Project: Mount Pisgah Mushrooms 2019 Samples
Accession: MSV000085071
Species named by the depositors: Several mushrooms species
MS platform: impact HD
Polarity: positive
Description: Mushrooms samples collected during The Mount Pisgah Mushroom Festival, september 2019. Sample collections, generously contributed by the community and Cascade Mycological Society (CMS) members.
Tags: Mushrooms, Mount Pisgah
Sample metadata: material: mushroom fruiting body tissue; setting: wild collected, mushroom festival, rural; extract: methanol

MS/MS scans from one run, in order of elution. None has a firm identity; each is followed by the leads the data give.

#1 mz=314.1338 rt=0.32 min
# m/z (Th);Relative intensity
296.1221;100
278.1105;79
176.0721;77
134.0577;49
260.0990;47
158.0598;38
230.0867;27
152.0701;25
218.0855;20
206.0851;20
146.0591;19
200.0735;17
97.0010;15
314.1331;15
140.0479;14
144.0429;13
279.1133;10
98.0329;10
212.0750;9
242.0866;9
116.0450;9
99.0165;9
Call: Probably not a sample metabolite as such: calcium adduct ion, CaC13H26N2O2S+. Estimated probability 0.52.

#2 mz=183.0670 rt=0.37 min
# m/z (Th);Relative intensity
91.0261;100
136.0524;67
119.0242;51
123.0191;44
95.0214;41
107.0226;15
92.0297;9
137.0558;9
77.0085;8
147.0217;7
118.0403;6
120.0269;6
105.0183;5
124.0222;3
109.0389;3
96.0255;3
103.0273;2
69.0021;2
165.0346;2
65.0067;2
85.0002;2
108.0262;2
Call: Small ions: 105.0183 C3H5O4+. No formula scored well. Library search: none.

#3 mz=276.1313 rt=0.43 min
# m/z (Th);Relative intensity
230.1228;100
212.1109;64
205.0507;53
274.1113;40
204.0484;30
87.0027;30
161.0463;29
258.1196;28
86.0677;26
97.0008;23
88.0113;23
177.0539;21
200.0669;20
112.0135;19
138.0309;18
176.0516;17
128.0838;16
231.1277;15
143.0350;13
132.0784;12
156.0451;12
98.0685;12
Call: Mass differences fit H2O to 258.1196. No formula scored well. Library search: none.

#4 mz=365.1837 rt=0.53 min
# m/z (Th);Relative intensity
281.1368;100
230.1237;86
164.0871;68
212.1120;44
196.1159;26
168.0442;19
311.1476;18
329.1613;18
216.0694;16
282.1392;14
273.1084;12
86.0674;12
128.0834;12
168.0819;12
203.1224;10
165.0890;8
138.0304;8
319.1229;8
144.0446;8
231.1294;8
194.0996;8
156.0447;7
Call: Mass differences fit 2 H2O to 329.1613. No formula scored well. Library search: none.

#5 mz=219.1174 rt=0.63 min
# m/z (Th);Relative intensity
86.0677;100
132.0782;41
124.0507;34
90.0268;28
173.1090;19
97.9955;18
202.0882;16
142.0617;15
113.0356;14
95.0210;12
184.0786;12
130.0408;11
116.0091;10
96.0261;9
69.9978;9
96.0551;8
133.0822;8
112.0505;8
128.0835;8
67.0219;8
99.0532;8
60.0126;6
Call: Mass differences fit H2O + NH3 to 184.0786. No formula scored well. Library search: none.

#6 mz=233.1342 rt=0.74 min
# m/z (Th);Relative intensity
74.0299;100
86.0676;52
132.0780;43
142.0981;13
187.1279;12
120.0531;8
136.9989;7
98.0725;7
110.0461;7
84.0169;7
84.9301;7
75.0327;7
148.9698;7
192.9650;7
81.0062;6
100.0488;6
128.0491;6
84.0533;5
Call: Mass differences fit CH2O2 to 187.1279. No formula scored well. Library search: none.

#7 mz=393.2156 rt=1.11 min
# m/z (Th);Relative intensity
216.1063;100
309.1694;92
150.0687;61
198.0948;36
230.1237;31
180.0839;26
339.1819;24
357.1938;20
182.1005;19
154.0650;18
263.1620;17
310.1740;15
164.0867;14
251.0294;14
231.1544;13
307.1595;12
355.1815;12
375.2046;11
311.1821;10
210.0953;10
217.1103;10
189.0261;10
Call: Mass differences fit H2O to 375.2046, 2 H2O to 357.1938, 3 H2O to 339.1819. No formula scored well. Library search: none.

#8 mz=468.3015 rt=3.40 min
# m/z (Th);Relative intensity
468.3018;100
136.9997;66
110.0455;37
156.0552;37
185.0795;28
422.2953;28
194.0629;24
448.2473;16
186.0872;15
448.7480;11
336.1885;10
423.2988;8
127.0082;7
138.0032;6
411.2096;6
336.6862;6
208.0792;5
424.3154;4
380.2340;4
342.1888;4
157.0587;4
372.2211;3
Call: Mass differences fit CH2O2 to 422.2953. Small ions: 156.0552 C9H6N3+. No formula scored well. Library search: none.

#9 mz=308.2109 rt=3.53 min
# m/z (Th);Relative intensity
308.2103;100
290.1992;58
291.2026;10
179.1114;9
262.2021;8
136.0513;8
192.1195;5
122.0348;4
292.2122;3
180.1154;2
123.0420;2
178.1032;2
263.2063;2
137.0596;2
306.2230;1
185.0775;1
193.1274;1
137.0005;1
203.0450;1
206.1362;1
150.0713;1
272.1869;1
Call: Mass differences fit H2O to 290.1992. No formula scored well. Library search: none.

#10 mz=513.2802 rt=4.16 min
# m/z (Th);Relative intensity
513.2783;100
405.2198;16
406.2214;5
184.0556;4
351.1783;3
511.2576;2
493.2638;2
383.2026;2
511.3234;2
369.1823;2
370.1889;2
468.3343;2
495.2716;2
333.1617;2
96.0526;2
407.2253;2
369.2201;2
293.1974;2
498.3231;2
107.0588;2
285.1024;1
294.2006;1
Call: Ranked ion formulas (unconfirmed): C29H41N2O4S+, score 0.22. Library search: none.

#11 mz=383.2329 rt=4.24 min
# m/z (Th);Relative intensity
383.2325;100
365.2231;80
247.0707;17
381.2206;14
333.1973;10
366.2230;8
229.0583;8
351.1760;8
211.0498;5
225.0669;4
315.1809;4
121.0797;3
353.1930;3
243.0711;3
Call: Ranked ion formulas (unconfirmed): C23H31N2O3+, score 0.86. If right, neutral C23H30N2O3, [M+H]+. Under C23H31N2O3+: peaks explained: 365.2231 C23H29N2O2+, 333.1973 C22H25N2O+, 225.0669 C13H9N2O2+, 211.0498 C12H7N2O2+. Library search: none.

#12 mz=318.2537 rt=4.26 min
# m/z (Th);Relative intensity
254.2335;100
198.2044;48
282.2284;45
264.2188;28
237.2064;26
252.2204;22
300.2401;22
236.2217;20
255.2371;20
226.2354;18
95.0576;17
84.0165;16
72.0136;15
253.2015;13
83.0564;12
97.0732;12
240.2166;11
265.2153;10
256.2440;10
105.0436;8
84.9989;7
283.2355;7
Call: No formula scored well. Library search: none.

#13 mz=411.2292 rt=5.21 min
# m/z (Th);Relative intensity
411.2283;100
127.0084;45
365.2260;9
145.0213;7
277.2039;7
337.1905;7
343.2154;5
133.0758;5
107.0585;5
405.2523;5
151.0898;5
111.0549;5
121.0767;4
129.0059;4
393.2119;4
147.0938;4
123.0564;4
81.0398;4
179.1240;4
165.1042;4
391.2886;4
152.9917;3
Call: Small ions: 133.0758 C8H9N2+, 111.0549 C5H7N2O+. No formula scored well. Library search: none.

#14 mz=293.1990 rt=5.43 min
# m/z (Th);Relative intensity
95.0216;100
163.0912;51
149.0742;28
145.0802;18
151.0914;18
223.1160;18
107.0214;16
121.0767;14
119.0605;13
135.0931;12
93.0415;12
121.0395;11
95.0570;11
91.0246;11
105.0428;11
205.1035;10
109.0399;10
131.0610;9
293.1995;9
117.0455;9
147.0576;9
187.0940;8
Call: Small ions: 119.0605 C7H7N2+, 109.0399 C5H5N2O+. No formula scored well. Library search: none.

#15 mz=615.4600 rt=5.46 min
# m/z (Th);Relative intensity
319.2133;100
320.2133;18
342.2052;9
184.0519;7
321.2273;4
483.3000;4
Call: Ranked ion formulas (unconfirmed): C33H63N2O8+, score 0.19. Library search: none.

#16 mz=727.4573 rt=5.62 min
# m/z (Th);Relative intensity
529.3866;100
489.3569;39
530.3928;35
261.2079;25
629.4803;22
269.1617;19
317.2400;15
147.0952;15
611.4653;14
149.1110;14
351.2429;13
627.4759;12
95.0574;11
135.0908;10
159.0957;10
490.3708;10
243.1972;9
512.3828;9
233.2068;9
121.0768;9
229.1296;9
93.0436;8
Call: Mass differences fit H3PO4 to 629.4803. Small ions: 135.0908 C8H11N2+. No formula scored well. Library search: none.

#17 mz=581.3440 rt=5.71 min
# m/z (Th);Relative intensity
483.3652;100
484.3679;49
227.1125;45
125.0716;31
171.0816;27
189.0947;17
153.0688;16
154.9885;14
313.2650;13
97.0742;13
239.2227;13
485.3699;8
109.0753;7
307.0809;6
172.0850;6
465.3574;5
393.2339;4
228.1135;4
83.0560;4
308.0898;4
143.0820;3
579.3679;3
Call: Tentative composition C28H54O10P+. This ion alone may not settle the call.

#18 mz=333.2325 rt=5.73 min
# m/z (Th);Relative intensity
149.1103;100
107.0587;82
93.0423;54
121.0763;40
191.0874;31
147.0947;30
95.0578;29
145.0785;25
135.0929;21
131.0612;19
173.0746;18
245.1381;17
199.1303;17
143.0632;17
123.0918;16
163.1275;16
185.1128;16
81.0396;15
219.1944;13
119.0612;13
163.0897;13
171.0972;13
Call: Small ions: 123.0918 C7H11N2+, 121.0763 C7H9N2+. No formula scored well. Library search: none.

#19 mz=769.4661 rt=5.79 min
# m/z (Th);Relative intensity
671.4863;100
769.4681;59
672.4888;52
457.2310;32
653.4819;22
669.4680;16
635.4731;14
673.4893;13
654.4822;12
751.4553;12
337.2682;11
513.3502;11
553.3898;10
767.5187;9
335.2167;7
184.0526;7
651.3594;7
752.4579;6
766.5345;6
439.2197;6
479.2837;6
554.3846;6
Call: Mass differences fit H2O to 751.4553, H3PO4 to 671.4863. No formula scored well. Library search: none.

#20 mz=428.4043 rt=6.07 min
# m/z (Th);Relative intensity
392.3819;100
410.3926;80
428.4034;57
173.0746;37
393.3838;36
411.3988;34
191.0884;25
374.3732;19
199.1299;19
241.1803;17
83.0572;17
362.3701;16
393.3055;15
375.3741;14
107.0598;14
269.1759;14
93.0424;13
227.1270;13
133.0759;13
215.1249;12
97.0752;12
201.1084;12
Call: Mass differences fit H2O to 410.3926, 2 H2O to 392.3819, 3 H2O to 374.3732. Small ions: 133.0759 C8H9N2+, 107.0598 C6H7N2+, 97.0752 C5H9N2+. No formula scored well. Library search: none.

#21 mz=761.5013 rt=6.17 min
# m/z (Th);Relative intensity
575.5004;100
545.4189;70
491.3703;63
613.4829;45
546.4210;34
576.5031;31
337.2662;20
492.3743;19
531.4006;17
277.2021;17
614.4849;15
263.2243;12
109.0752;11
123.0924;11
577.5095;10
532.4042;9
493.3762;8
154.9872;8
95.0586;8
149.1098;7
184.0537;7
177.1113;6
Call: Small ions: 123.0924 C7H11N2+, 109.0752 C6H9N2+. No formula scored well. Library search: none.

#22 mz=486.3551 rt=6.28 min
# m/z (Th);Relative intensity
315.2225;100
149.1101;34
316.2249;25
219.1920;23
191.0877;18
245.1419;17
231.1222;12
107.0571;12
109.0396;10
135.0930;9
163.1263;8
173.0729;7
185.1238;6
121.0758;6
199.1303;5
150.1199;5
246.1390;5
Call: Small ions: 121.0758 C7H9N2+, 109.0396 C5H5N2O+. No formula scored well. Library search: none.
